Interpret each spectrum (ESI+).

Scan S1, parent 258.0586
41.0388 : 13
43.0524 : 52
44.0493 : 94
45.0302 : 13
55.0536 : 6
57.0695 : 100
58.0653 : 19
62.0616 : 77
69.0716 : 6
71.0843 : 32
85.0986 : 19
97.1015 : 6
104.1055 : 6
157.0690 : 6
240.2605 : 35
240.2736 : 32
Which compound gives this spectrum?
By mass alone: 58.0653 C3H8N+, 57.0695 C4H9+, 55.0536 C4H7+, 44.0493 C2H6N+, 41.0388 C3H5+. No confident formula. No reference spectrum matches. The spectrum may be mixed. Retention 2.2 min.

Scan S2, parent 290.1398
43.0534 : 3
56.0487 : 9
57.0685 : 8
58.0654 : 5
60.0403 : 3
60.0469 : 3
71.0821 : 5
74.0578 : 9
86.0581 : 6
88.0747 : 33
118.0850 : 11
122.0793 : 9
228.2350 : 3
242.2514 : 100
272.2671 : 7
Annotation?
By mass alone: 118.0850 C5H12NO2+, 88.0747 C4H10NO+, 58.0654 C3H8N+, 57.0685 C4H9+, 56.0487 C3H6N+. No confident formula. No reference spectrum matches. The spectrum may be mixed. Retention 1.8 min.

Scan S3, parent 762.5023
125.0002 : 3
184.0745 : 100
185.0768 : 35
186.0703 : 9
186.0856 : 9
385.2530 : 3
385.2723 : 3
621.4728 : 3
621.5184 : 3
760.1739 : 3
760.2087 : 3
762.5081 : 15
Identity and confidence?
Ion formula probably C41H74NNaO8P+. Estimated probability 0.78. The spectrum may be mixed. Retention 1.8 min.

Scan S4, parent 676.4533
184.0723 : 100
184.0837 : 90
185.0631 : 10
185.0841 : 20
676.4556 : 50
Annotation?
Tentatively the lipid PS 29:0 (C35H68NO10P, [M+H-H2O]+). The spectrum may be mixed. Retention 1.9 min.

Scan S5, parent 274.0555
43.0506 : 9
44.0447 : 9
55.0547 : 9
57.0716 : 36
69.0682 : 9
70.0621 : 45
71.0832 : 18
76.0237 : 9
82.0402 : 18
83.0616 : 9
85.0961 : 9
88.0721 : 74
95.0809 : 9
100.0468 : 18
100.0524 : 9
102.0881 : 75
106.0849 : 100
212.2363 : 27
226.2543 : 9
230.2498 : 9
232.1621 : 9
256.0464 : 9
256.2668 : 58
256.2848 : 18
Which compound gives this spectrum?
By mass alone: 106.0849 C4H12NO2+, 83.0616 C4H7N2+, 69.0682 C5H9+, 55.0547 C4H7+. No confident formula. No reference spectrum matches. The spectrum may be mixed. Retention 2.0 min.

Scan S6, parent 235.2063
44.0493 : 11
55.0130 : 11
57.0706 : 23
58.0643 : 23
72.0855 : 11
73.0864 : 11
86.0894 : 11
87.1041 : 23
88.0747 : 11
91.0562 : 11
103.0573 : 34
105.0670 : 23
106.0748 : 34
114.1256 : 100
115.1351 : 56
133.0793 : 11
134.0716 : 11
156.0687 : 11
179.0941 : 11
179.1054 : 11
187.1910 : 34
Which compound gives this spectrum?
By mass alone: 57.0706 C4H9+. No confident formula. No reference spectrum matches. The spectrum may be mixed. Retention 2.1 min.

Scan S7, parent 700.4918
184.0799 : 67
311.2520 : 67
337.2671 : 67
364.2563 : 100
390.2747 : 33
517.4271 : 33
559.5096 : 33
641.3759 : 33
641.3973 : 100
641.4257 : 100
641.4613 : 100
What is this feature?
Ion formula probably C36H72NNaO8P+. A better scan would help confirm this. The spectrum may be mixed. Retention 2.1 min.

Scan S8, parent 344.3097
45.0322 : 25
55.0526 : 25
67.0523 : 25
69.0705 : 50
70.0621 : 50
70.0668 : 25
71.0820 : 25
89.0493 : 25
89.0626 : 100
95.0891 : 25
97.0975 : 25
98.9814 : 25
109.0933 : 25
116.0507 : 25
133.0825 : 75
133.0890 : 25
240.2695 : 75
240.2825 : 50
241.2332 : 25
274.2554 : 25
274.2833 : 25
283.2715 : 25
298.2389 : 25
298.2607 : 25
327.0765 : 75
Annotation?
By mass alone: 69.0705 C5H9+, 55.0526 C4H7+, 45.0322 C2H5O+. No confident formula. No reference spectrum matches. Retention 2.0 min.

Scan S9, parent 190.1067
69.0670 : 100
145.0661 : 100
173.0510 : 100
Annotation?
Ion formula probably C8H16NO4+. This ion alone may not settle the call. Much of the strong signal is not assigned to this ion. Retention 2.1 min.

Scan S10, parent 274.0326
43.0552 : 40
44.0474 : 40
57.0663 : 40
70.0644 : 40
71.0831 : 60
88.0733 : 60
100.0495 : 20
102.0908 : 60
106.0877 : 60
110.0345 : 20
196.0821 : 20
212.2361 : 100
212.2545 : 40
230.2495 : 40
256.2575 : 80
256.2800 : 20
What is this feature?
By mass alone: 70.0644 C4H8N+, 43.0552 C3H7+. Often a marker: 70.0644 (proline immonium); isomers are possible. No confident formula. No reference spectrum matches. The spectrum may be mixed. Retention 2.2 min.

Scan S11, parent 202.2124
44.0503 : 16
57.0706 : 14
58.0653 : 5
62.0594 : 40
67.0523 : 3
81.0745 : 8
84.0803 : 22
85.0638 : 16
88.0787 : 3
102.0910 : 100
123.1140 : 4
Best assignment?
No confident formula. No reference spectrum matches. The spectrum may be mixed. Retention 2.0 min.

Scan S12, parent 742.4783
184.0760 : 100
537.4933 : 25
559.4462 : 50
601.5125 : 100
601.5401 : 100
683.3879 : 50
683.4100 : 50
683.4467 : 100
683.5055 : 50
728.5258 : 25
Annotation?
Ion formula probably C38H74KNO8P+. This ion alone may not settle the call. The spectrum may be mixed. Retention 2.1 min.

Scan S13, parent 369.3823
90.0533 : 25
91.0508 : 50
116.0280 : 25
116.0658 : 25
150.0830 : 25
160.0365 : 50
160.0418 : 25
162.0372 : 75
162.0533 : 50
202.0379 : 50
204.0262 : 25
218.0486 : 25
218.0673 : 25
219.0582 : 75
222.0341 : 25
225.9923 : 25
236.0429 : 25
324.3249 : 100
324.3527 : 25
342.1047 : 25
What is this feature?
Neutral losses: C2H7N to 324.3249. By mass alone: 90.0533 C3H8NO2+. No confident formula. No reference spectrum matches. The spectrum may be mixed. Retention 2.0 min.

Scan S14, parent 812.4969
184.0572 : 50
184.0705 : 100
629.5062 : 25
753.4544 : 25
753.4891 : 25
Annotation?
Ion formula probably C45H76KNO7P+. This ion alone may not settle the call. Retention 1.8 min.

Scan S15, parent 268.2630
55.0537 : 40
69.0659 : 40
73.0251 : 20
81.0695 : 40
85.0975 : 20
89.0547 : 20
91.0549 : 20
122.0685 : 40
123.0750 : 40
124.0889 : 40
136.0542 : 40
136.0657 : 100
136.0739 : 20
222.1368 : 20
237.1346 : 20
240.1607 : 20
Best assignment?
Ion formula probably C17H34NO+. This ion alone may not settle the call. Much of the strong signal is not assigned to this ion. The spectrum may be mixed. Retention 1.9 min.

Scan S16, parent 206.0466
42.0315 : 17
58.9921 : 34
60.0393 : 8
66.0378 : 8
80.0441 : 8
82.9938 : 8 (C4H3S+)
86.9862 : 17
87.0413 : 8
88.0365 : 8
100.0201 : 100 (C4H6NS+)
110.9875 : 8
119.0138 : 17
128.9969 : 8
160.0331 : 8
160.0491 : 8
164.0416 : 8
What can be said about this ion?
Ion formula probably C7H12NO4S+. This spectrum alone may not be enough to confirm it. Estimated probability 0.62. Retention 1.9 min.
Possible structures for C7H11NO4S [M+H]+ (probability): COC(=O)C1(C)NC(C(=O)O)CS1 (in silico), p=7%; COC(=O)C1CSC(CC(=O)O)N1, p=3%; not listed, p=90%

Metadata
Source: Homo sapiens
Mass spectrometer: ABI Sciex 6600 TripleTOF
Sample: genotype: wild type; material: Cultured cells; strain: PLC/PRF/5 (PLC) hepatocellular carcinoma cell line; chromatography: HILIC; ACQUITY UPLC BEH Amide (100 x 2.1mm,1.7um)
Title: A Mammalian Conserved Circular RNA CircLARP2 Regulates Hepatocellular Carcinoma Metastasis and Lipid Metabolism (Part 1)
